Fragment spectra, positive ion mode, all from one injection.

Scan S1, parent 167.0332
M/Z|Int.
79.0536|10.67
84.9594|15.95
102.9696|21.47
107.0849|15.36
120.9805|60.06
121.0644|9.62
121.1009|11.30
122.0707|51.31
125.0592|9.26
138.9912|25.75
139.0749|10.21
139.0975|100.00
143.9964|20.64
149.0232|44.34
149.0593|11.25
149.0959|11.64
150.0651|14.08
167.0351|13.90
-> Ion formula probably C8H7O4+. The call may need more than this one scan. It comes off at 1060 s.

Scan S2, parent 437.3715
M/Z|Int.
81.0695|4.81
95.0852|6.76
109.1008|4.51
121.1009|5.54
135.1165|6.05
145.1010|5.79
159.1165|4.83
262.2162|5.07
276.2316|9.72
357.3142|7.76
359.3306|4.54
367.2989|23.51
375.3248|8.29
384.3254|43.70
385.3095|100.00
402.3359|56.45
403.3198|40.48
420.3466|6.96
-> Losses from the precursor: H2O + NH3 to 402.3359. Candidate ion formulas, none certain: C26H49N2O3+, score 0.94. If right, neutral C26H48N2O3, [M+H]+. If C26H49N2O3+: fragment formulas: 420.3466 C26H46NO3+, 402.3359 C26H44NO2+, 384.3254 C26H42NO+, 375.3248 C25H43O2+, 359.3306 C25H43O+, 357.3142 C25H41O+, 276.2316 C18H30NO+, 262.2162 C17H28NO+, 159.1165 C12H15+, 145.1010 C11H13+, 135.1165 C10H15+, 121.1009 C9H13+, 109.1008 C8H13+, 95.0852 C7H11+, 81.0695 C6H9+. It comes off at 1089 s.

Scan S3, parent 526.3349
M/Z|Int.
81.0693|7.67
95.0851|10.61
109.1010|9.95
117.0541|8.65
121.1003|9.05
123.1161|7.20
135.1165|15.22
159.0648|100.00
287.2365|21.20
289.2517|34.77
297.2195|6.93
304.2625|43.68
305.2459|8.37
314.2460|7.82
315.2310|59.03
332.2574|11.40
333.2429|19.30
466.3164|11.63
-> Ion formula probably C28H48NO8+. Confidence 0.83. It comes off at 1093 s.
Peak formulas, by exact mass: m/z 466.3164 C26H44NO6+ loss of C2H4O2 | m/z 332.2574 C21H34NO2+ | m/z 315.2310 C21H31O2+ | m/z 314.2460 C21H32NO+ | m/z 305.2459 C20H33O2+ | m/z 304.2625 C20H34NO+ | m/z 289.2517 C20H33O+ | m/z 287.2365 C20H31O+ | m/z 159.0648 C7H11O4+ | m/z 135.1165 C10H15+ | m/z 123.1161 C9H15+ | m/z 121.1003 C9H13+ | m/z 117.0541 C5H9O3+ | m/z 109.1010 C8H13+ | m/z 95.0851 C7H11+ | m/z 81.0693 C6H9+

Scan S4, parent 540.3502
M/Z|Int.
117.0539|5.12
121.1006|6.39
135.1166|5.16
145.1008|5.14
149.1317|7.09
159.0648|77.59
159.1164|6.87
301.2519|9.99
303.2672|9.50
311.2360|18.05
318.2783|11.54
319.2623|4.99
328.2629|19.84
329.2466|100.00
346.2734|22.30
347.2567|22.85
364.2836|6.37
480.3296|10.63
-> Ion formula probably C29H50NO8+. Confidence 0.78. It comes off at 1119 s.
Peak formulas, by exact mass: m/z 480.3296 C27H46NO6+ loss of C2H4O2 | m/z 364.2836 C22H38NO3+ | m/z 347.2567 C22H35O3+ | m/z 346.2734 C22H36NO2+ | m/z 329.2466 C22H33O2+ | m/z 328.2629 C22H34NO+ | m/z 319.2623 C21H35O2+ | m/z 318.2783 C21H36NO+ | m/z 303.2672 C21H35O+ | m/z 301.2519 C21H33O+ | m/z 159.1164 C12H15+ | m/z 159.0648 C7H11O4+ | m/z 149.1317 C11H17+ | m/z 145.1008 C11H13+ | m/z 135.1166 C10H15+ | m/z 121.1006 C9H13+ | m/z 117.0539 C5H9O3+

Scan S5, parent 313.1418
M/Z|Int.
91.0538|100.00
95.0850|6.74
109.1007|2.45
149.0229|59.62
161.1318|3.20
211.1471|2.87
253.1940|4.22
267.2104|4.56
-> Tentatively Benzyl butyl phthalate, CCCCOC(=O)c1ccccc1C(=O)OCc1ccccc1 or a related isomer (C19H20O4, [M+H]+). Class: Benzene and substituted derivatives. Confidence 0.51. It comes off at 1133 s.
Peak formulas, by exact mass: m/z 149.0229 C8H5O3+ | m/z 95.0850 C7H11+ | m/z 91.0538 C7H7+
Chance of each structure for C19H20O4 [M+H]+: Benzyl butyl phthalate, CCCCOC(=O)c1ccccc1C(=O)OCc1ccccc1, p=0.51 | not listed, p=0.49

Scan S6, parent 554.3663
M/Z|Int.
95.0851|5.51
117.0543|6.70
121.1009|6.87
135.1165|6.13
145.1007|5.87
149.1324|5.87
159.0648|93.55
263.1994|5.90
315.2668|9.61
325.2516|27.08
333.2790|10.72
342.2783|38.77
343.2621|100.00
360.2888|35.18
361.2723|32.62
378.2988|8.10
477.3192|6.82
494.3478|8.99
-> Candidate ion formulas, none certain: C30H52NO8+, score 0.87. If C30H52NO8+: peaks explained: 494.3478 C28H48NO6+, 477.3192 C28H45O6+, 378.2988 C23H40NO3+, 361.2723 C23H37O3+, 360.2888 C23H38NO2+, 343.2621 C23H35O2+, 342.2783 C23H36NO+, 333.2790 C22H37O2+, 315.2668 C22H35O+, 263.1994 C17H27O2+, 159.0648 C7H11O4+, 149.1324 C11H17+, 145.1007 C11H13+, 135.1165 C10H15+, 121.1009 C9H13+, 117.0543 C5H9O3+, 95.0851 C7H11+. It comes off at 1141 s.

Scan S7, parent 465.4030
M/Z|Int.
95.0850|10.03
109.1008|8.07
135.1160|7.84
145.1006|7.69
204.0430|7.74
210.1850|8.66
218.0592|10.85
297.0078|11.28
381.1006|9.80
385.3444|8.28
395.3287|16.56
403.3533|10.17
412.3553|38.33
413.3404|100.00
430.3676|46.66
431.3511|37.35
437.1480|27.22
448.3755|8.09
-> Ion formula probably C28H53N2O3+. Some main peaks are unassigned, so the spectrum may be mixed. It comes off at 1149 s.

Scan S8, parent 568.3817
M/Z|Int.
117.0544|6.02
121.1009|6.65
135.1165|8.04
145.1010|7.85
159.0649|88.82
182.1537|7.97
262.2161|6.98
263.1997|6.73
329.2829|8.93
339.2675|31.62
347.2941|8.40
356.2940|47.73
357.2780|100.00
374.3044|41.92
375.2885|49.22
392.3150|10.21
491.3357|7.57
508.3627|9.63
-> Ion formula probably C31H54NO8+. Confidence 0.63. It comes off at 1163 s.
Peak formulas, by exact mass: m/z 508.3627 C29H50NO6+ loss of C2H4O2 | m/z 491.3357 C29H47O6+ loss of C2H7NO2 | m/z 392.3150 C24H42NO3+ | m/z 375.2885 C24H39O3+ | m/z 374.3044 C24H40NO2+ | m/z 357.2780 C24H37O2+ | m/z 356.2940 C24H38NO+ | m/z 347.2941 C23H39O2+ | m/z 329.2829 C23H37O+ | m/z 263.1997 C17H27O2+ | m/z 262.2161 C17H28NO+ | m/z 182.1537 C11H20NO+ | m/z 159.0649 C7H11O4+ | m/z 145.1010 C11H13+ | m/z 135.1165 C10H15+ | m/z 121.1009 C9H13+ | m/z 117.0544 C5H9O3+

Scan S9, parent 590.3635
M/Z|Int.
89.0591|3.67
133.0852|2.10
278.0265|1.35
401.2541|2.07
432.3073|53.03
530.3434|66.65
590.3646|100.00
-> Losses from the precursor: C2H4O2 to 530.3434. Fragments with one fitting formula: 89.0591 C4H9O2+. Candidate ion formulas, none certain: C26H57NO11P+, score 0.38; C31H53NNaO8+, score 0.24. It comes off at 1163 s.

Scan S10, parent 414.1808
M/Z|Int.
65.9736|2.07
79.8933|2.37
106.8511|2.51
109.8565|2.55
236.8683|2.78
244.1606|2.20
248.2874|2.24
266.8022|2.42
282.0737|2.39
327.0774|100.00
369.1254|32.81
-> Ion formula probably C22H25FN3O4+. Confidence 0.51. It comes off at 1170 s.
Peak formulas, by exact mass: m/z 327.0774 C17H12FN2O4+ loss of C5H13N

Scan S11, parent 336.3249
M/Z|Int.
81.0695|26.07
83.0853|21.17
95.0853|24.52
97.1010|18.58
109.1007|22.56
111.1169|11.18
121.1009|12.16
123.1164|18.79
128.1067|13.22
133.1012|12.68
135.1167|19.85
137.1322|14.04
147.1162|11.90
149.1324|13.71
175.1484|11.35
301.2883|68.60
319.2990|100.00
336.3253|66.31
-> Tentatively the lipid FA 22:2 amide (C22H41NO, [M+H]+). Confidence 0.78. It comes off at 1183 s.
Peak formulas, by exact mass: m/z 336.3253 precursor | m/z 319.2990 C22H39O+ loss of NH3 | m/z 301.2883 C22H37+ loss of H2O + NH3 | m/z 175.1484 C13H19+ | m/z 149.1324 C11H17+ | m/z 147.1162 C11H15+ | m/z 137.1322 C10H17+ | m/z 135.1167 C10H15+ | m/z 133.1012 C10H13+ | m/z 128.1067 C7H14NO+ | m/z 123.1164 C9H15+ | m/z 121.1009 C9H13+ | m/z 111.1169 C8H15+ | m/z 109.1007 C8H13+ | m/z 97.1010 C7H13+ | m/z 95.0853 C7H11+ | m/z 83.0853 C6H11+ | m/z 81.0695 C6H9+

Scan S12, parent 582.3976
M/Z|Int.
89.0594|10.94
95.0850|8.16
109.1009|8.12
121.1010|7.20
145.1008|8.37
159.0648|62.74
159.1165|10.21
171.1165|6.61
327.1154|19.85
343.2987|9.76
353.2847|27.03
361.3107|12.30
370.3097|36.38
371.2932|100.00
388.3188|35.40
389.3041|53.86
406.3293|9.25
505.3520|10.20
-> Ion formula probably C32H56NO8+. Confidence 0.59. It comes off at 1185 s.
Peak formulas, by exact mass: m/z 505.3520 C30H49O6+ loss of C2H7NO2 | m/z 406.3293 C25H44NO3+ | m/z 389.3041 C25H41O3+ | m/z 388.3188 C25H42NO2+ | m/z 371.2932 C25H39O2+ | m/z 370.3097 C25H40NO+ | m/z 343.2987 C24H39O+ | m/z 171.1165 C13H15+ | m/z 159.1165 C12H15+ | m/z 159.0648 C7H11O4+ | m/z 145.1008 C11H13+ | m/z 121.1010 C9H13+ | m/z 109.1009 C8H13+ | m/z 95.0850 C7H11+

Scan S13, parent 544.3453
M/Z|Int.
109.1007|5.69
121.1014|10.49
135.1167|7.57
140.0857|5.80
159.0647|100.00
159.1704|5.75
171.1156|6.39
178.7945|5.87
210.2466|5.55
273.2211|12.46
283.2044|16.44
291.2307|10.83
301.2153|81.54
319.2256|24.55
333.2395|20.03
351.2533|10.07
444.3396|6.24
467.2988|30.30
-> Ion formula probably C28H50NO9+. Class: Prenol lipids. Confidence 0.59. It comes off at 1190 s.
Peak formulas, by exact mass: m/z 467.2988 C26H43O7+ loss of C2H7NO2 | m/z 319.2256 C20H31O3+ | m/z 291.2307 C19H31O2+ | m/z 283.2044 C20H27O+ | m/z 273.2211 C19H29O+ | m/z 171.1156 C13H15+ | m/z 159.0647 C7H11O4+ | m/z 135.1167 C10H15+ | m/z 121.1014 C9H13+ | m/z 109.1007 C8H13+

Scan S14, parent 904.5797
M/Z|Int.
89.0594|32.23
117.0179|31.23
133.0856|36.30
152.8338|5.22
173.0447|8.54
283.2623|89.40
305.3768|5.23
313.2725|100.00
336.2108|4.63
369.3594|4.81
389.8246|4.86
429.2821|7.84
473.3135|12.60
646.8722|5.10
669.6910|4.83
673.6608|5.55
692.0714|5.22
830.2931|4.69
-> Fragments with one fitting formula: 133.0856 C6H13O3+, 117.0179 C4H5O4+, 89.0594 C4H9O2+. It comes off at 1213 s.

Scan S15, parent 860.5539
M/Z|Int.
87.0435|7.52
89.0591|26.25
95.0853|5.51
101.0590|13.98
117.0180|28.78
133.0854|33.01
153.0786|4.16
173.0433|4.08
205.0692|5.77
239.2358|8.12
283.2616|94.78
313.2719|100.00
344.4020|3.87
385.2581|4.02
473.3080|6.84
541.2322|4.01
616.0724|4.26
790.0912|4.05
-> Fragments with one fitting formula: 133.0854 C6H13O3+, 117.0180 C4H5O4+, 101.0590 C5H9O2+, 95.0853 C7H11+, 89.0591 C4H9O2+, 87.0435 C4H7O2+. It comes off at 1214 s.

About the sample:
MS platform: LTQ Orbitrap Elite
Run type: blank
Title: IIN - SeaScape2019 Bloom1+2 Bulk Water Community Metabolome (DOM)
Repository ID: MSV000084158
